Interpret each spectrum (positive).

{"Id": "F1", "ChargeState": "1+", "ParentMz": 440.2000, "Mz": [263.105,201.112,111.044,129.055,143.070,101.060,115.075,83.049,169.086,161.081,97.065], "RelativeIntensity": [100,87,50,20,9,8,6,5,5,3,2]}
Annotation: By mass alone: 143.070 C7H11O3+, 129.055 C6H9O3+, 115.075 C6H11O2+, 111.044 C6H7O2+, 101.060 C5H9O2+, 83.049 C5H7O+. Observed at 600 s.

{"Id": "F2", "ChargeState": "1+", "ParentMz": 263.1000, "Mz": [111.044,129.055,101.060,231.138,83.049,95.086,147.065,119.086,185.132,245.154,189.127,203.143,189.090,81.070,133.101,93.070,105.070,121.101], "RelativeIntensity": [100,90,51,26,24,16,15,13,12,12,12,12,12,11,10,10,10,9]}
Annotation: By mass alone: 129.055 C6H9O3+, 111.044 C6H7O2+, 105.070 C8H9+, 101.060 C5H9O2+, 95.086 C7H11+, 93.070 C7H9+, 83.049 C5H7O+, 81.070 C6H9+. Observed at 600 s.

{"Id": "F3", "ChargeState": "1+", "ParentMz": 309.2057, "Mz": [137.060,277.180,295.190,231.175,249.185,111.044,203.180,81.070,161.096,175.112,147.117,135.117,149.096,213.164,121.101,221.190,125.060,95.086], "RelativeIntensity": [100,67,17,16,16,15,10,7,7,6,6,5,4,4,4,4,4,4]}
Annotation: Likely formula C18H28O4 ([M+H]+, ion C18H29O4+). Confidence 0.80. Observed at 601 s.
Annotated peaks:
81.070: C6H9+
111.044: C6H7O2+ (C12H22O2 lost)
121.101: C9H13+ (C9H16O4 lost)
135.117: C10H15+ (C8H14O4 lost)
137.060: C8H9O2+ (C10H20O2 lost)
147.117: C11H15+ (C7H14O4 lost)
149.096: C10H13O+ (C8H16O3 lost)
161.096: C11H13O+ (C7H16O3 lost)
175.112: C12H15O+ (C6H14O3 lost)
203.180: C15H23+ (C3H6O4 lost)
213.164: C16H21+ (C2H8O4 lost)
231.175: C16H23O+ (C2H6O3 lost)
249.185: C16H25O2+ (C2H4O2 lost)
277.180: C17H25O3+ (CH4O lost)
295.190: C17H27O4+ (CH2 lost)

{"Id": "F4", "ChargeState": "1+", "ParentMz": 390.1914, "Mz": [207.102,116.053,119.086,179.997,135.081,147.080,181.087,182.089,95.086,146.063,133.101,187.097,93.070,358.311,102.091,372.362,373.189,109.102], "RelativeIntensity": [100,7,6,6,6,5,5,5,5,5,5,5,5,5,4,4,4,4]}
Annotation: Likely formula C21H24O6 ([M+NH4]+, ion C21H28NO6+). Confidence 0.84. Observed at 603 s.
Annotated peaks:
93.070: C7H9+
95.086: C7H11+
109.102: C8H13+
119.086: C9H11+
133.101: C10H13+
135.081: C9H11O+
147.080: C10H11O+
181.087: C10H13O3+
187.097: C9H15O4+
207.102: C12H15O3+ (C9H13NO3 lost)

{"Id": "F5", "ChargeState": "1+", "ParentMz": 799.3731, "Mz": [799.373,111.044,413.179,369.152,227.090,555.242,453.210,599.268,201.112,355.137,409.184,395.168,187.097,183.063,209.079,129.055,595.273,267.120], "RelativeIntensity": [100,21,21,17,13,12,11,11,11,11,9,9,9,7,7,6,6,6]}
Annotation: Likely formula C37H60O17 ([M+Na]+, ion C37H60NaO17+). Confidence 0.75. Observed at 604 s.
Annotated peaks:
111.044: C6H7O2+
129.055: C6H9O3+
183.063: C7H12NaO4+
187.097: C9H15O4+
201.112: C10H17O4+
209.079: C9H14NaO4+
227.090: C9H16NaO5+
267.120: C12H20NaO5+
355.137: C15H24NaO8+
369.152: C16H26NaO8+
395.168: C18H28NaO8+
409.184: C19H30NaO8+
413.179: C18H30NaO9+
453.210: C21H34NaO9+
595.273: C28H44NaO12+
799.373: C37H60NaO17+ precursor

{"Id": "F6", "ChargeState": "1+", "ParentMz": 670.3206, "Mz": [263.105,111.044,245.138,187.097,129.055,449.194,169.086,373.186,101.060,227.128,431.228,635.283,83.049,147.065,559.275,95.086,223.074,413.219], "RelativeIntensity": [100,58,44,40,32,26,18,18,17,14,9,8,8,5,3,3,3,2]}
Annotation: By mass alone: 147.065 C6H11O4+, 129.055 C6H9O3+, 111.044 C6H7O2+, 101.060 C5H9O2+, 83.049 C5H7O+. Ranked ion formulas (unconfirmed): C29H53NO14P+ 0.31; C34H49NNaO11+ 0.09. Observed at 604 s.

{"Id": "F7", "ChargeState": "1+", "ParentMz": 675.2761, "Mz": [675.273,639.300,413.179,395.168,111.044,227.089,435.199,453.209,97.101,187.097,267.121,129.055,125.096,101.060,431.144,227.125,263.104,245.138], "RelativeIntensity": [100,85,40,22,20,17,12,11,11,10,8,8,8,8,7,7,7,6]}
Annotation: Losses from the precursor: HCl to 639.300. By mass alone: 129.055 C6H9O3+, 125.096 C8H13O+, 111.044 C6H7O2+, 101.060 C5H9O2+, 97.101 C7H13+. Observed at 605 s.

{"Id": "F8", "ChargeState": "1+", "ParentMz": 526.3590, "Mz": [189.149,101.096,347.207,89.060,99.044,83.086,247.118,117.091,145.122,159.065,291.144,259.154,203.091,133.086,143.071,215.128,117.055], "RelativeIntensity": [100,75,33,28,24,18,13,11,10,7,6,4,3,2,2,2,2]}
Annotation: [M+NH4]+ of C25H48O10; a weak lead is bis[2-[2-(2-butoxyethoxy)ethoxy]ethyl] pentanedioate, CCCCOCCOCCOCCOC(=O)CCCC(=O)OCCOCCOCCOCCCC or something close to it. Confidence 0.50. Observed at 606 s.
Annotated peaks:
83.086: C6H11+
89.060: C4H9O2+
99.044: C5H7O2+
101.096: C6H13O+
117.091: C6H13O2+
145.122: C8H17O2+
159.065: C7H11O4+
189.149: C10H21O3+
247.118: C11H19O6+
Candidates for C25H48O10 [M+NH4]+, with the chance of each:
bis[2-[2-(2-butoxyethoxy)ethoxy]ethyl] pentanedioate, CCCCOCCOCCOCCOC(=O)CCCC(=O)OCCOCCOCCOCCCC (0.18)
none of these (0.82)

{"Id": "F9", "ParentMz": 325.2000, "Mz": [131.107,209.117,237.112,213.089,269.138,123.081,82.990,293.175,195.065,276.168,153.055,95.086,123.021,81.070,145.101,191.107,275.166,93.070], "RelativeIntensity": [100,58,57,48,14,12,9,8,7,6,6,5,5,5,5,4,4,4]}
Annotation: Likely formula C18H28O5 ([M+H]+, ion C18H29O5+). Confidence 0.88. Observed at 607 s.
Annotated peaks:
81.070: C6H9+
93.070: C7H9+
95.086: C7H11+
123.081: C8H11O+
131.107: C7H15O2+ (C11H14O3 lost)
145.101: C11H13+ (C7H16O5 lost)
153.055: C8H9O3+ (C10H20O2 lost)
191.107: C12H15O2+ (C6H14O3 lost)
195.065: C10H11O4+ (C8H18O lost)
209.117: C12H17O3+ (C6H12O2 lost)
237.112: C13H17O4+ (C5H12O lost)
269.138: C14H21O5+ (C4H8 lost)
293.175: C17H25O4+ (CH4O lost)

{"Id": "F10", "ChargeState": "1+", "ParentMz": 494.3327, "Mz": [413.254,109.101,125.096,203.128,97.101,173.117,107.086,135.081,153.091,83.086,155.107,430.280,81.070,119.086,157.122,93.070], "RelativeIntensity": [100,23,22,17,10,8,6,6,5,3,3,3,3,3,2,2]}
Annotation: Likely formula C24H44O9 ([M+NH4]+, ion C24H48NO9+). Confidence 0.87. Observed at 610 s.
Annotated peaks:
97.101: C7H13+
107.086: C8H11+
109.101: C8H13+
125.096: C8H13O+
135.081: C9H11O+
153.091: C9H13O2+
173.117: C9H17O3+
203.128: C10H19O4+
413.254: C22H37O7+ (C2H11NO2 lost)

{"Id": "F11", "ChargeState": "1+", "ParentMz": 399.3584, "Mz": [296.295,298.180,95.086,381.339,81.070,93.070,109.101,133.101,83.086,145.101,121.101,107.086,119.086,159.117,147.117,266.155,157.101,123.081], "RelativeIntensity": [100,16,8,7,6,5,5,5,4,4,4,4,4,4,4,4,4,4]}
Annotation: [M+H]+ of C23H46N2O3; probably pendecamaine, CCCCCCCCCCCCCCCC(=O)NCCC[N+](C)(C)CC(=O)[O-] or a near isomer. A better scan would help confirm this. Confidence 0.79. Observed at 611 s.
Annotated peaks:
81.070: C6H9+
83.086: C6H11+
93.070: C7H9+
95.086: C7H11+
107.086: C8H11+
109.101: C8H13+
119.086: C9H11+
121.101: C9H13+
133.101: C10H13+
145.101: C11H13+
159.117: C12H15+
296.295: C19H38NO+ (C4H9NO2 lost)
Candidates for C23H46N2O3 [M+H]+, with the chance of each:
pendecamaine, CCCCCCCCCCCCCCCC(=O)NCCC[N+](C)(C)CC(=O)[O-] (0.79)
none of these (0.21)

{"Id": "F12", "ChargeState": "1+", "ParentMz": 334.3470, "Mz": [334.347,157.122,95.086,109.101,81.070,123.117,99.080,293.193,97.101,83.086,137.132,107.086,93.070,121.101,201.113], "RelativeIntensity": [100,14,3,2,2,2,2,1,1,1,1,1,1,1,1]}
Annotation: By mass alone: 123.117 C9H15+, 109.101 C8H13+, 99.080 C6H11O+, 97.101 C7H13+, 95.086 C7H11+, 83.086 C6H11+, 81.070 C6H9+. Observed at 611 s.

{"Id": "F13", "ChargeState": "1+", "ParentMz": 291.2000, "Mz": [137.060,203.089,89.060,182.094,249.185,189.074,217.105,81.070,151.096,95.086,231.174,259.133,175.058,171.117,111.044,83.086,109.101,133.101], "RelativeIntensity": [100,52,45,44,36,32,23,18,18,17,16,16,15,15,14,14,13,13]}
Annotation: By mass alone: 89.060 C4H9O2+, 83.086 C6H11+, 81.070 C6H9+. Observed at 616 s.

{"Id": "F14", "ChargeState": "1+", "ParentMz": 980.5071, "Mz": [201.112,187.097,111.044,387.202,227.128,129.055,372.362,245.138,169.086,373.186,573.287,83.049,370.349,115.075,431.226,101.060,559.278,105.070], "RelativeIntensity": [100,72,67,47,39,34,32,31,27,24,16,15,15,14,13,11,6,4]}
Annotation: By mass alone: 129.055 C6H9O3+, 115.075 C6H11O2+, 111.044 C6H7O2+, 101.060 C5H9O2+, 83.049 C5H7O+. Observed at 619 s.

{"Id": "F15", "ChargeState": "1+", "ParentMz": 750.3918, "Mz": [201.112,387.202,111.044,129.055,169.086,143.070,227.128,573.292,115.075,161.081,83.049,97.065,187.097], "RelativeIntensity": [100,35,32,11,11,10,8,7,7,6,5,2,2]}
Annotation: Likely formula C35H56O16 ([M+NH4]+, ion C35H60NO16+). Class: Carboxylic acids and derivatives. Confidence 0.88. Observed at 620 s.
Annotated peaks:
83.049: C5H7O+
111.044: C6H7O2+
115.075: C6H11O2+
129.055: C6H9O3+
143.070: C7H11O3+
161.081: C7H13O4+
169.086: C9H13O3+
201.112: C10H17O4+
227.128: C12H19O4+
387.202: C19H31O8+
573.292: C28H45O12+ (C7H15NO4 lost)

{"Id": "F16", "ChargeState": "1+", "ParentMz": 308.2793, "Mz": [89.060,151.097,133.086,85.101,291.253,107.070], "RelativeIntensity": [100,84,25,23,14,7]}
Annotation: [M+NH4]+ of C16H34O4; a weak lead is 2-[2-(2-decoxyethoxy)ethoxy]ethanol, CCCCCCCCCCOCCOCCOCCO or something close to it. Class: Organooxygen compounds. Confidence 0.56. Observed at 621 s.
Annotated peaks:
85.101: C6H13+
107.070: C4H11O3+
151.097: C6H15O4+ (C10H23N lost)
291.253: C16H35O4+ (NH3 lost)
Candidates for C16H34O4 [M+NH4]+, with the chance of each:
2-[2-(2-decoxyethoxy)ethoxy]ethanol, CCCCCCCCCCOCCOCCOCCO (0.56)
2-[2-[2-(8-methylnonoxy)ethoxy]ethoxy]ethanol, CC(C)CCCCCCCOCCOCCOCCO (0.11)
none of these (0.33)

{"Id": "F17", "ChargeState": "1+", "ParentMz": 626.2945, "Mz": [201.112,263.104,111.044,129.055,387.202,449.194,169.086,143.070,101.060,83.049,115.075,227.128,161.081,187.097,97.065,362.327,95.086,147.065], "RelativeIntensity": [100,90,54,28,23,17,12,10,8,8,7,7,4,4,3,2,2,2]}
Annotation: Tentative composition C28H49ClNO12+. Confidence 0.67. Observed at 621 s.
Annotated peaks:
83.049: C5H7O+
101.060: C5H9O2+
111.044: C6H7O2+
115.075: C6H11O2+
129.055: C6H9O3+
143.070: C7H11O3+
161.081: C7H13O4+
169.086: C9H13O3+
201.112: C10H17O4+
227.128: C12H19O4+
263.104: C12H20ClO4+
387.202: C19H31O8+
449.194: C21H34ClO8+ (C7H15NO4 lost)

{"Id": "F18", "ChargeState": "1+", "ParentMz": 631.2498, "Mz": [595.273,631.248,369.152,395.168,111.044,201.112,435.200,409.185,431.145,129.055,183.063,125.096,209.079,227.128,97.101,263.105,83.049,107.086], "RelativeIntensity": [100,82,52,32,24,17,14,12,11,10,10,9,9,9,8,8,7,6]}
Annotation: Tentative composition C28H45ClNaO12+. Confidence 0.75. Observed at 622 s.
Annotated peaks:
83.049: C5H7O+
97.101: C7H13+
107.086: C8H11+
111.044: C6H7O2+
125.096: C8H13O+
129.055: C6H9O3+
183.063: C7H12NaO4+
201.112: C10H17O4+
209.079: C9H14NaO4+
227.128: C12H19O4+
369.152: C16H26NaO8+
395.168: C18H28NaO8+
595.273: C28H44NaO12+ (HCl lost)
631.248: C28H45ClNaO12+ precursor

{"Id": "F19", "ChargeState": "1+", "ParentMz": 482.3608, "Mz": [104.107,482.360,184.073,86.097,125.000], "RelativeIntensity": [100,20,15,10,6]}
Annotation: Probably LPC O-16:0, C24H52NO6P, as [M+H]+. Confidence 0.84. Observed at 622 s.
Annotated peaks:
86.097: C5H12N+
104.107: C5H14NO+
125.000: C2H6O4P+
184.073: C5H15NO4P+
482.360: C24H53NO6P+ precursor

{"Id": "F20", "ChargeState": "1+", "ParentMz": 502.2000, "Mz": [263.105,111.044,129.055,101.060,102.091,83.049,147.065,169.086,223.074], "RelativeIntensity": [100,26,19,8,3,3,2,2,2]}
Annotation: By mass alone: 129.055 C6H9O3+, 111.044 C6H7O2+, 101.060 C5H9O2+. Ranked ion formulas (unconfirmed): C26H33NO7P+ 0.42. Observed at 623 s.

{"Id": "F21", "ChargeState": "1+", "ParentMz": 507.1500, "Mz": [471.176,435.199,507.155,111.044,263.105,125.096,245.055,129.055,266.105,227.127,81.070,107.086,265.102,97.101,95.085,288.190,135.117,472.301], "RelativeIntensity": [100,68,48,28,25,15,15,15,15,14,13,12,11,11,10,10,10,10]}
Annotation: By mass alone: 135.117 C10H15+, 129.055 C6H9O3+, 125.096 C8H13O+, 111.044 C6H7O2+, 107.086 C8H11+, 97.101 C7H13+, 95.085 C7H11+, 81.070 C6H9+. Observed at 623 s.

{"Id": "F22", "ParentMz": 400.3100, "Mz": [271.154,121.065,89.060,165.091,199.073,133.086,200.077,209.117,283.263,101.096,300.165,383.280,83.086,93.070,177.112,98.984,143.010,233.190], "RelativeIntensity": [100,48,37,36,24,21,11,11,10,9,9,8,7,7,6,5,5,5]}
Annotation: By mass alone: 133.086 C6H13O3+, 121.065 C8H9O+, 101.096 C6H13O+, 93.070 C7H9+, 89.060 C4H9O2+, 83.086 C6H11+. Observed at 626 s.

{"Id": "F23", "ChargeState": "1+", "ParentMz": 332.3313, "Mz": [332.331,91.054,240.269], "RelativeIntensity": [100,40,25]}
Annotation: Benzyl-dimethyl-tetradecylammonium, CCCCCCCCCCCCCC[N+](C)(C)Cc1ccccc1 or a close isomer (C23H42N, [M]+). Class: Benzene and substituted derivatives. Confidence 0.97. Observed at 626 s.
Annotated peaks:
91.054: C7H7+
240.269: C16H34N+ (C7H8 lost)
332.331: C23H42N+ precursor
Candidates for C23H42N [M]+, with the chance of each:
Benzyl-dimethyl-tetradecylammonium, CCCCCCCCCCCCCC[N+](C)(C)Cc1ccccc1 (0.97)
none of these (0.03)

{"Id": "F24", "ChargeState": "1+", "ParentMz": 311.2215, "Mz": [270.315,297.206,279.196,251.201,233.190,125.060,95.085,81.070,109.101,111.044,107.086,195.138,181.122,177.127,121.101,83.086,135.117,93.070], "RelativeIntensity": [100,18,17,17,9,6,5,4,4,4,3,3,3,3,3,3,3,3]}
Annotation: Likely formula C18H30O4 ([M+H]+, ion C18H31O4+). Some main peaks are unassigned, so the spectrum may be mixed. Observed at 628 s.

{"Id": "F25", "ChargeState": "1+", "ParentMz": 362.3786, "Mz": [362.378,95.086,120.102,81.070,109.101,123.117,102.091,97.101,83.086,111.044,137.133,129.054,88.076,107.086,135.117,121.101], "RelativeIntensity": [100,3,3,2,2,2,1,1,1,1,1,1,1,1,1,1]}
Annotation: Tentative composition C25H48N+. Confidence 0.77. Observed at 628 s.
Annotated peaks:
81.070: C6H9+
83.086: C6H11+
95.086: C7H11+
97.101: C7H13+
107.086: C8H11+
109.101: C8H13+
121.101: C9H13+
123.117: C9H15+
135.117: C10H15+
137.133: C10H17+
362.378: C25H48N+ precursor

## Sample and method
Source given for the study: environmental samples
Instrument: Q Exactive
Extract: solid-phase extraction (PPL)
Setting: coral reef, Moorea
Material: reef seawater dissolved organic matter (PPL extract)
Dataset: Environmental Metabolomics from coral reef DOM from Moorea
